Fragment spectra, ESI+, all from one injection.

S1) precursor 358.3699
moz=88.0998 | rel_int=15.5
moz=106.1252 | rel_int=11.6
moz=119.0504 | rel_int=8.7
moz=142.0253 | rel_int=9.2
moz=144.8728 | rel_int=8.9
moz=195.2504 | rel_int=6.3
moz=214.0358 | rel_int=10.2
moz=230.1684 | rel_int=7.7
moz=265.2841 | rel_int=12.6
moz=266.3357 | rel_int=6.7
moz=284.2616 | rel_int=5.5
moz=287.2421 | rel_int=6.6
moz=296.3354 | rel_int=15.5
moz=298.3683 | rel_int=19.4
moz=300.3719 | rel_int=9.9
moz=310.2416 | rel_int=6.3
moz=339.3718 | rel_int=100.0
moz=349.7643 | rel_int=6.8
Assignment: Tentative composition C22H48NO2+. RT = 23.3 min

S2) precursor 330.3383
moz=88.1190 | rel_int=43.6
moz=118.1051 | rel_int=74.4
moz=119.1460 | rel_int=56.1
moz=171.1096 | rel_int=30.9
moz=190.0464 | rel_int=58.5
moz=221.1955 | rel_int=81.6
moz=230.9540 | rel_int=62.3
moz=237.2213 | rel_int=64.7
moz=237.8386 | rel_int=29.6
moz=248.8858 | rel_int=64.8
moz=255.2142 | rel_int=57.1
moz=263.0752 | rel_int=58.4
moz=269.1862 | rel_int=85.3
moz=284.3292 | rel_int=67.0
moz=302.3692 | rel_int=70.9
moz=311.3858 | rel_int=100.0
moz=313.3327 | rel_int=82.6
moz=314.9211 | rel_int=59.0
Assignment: Tentative composition C20H44NO2+. Some main peaks are unassigned, so the spectrum may be mixed. RT = 23.4 min

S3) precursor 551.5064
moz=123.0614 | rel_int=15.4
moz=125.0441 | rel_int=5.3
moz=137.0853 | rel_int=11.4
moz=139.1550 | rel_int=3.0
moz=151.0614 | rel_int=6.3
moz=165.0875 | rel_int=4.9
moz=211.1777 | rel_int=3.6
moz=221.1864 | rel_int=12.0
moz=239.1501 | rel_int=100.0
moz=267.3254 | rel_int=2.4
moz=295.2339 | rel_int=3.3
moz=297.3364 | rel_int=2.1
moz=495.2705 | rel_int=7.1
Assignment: Composition C35H67O4+; not identified further. This scan alone may not settle the call. Some main peaks are unassigned, so the spectrum may be mixed. RT = 23.4 min

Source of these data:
Species: Homo sapiens
Instrument: LTQ Orbitrap Velos
Preparation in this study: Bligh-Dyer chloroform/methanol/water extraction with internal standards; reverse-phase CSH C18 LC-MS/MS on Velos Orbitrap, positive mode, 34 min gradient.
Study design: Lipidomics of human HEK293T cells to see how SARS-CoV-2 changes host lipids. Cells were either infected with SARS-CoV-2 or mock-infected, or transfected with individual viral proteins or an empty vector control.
Material: cells
Treatment: viral protein orf10 plasmid
Strain: HEK293T
Time: 48 h
Project: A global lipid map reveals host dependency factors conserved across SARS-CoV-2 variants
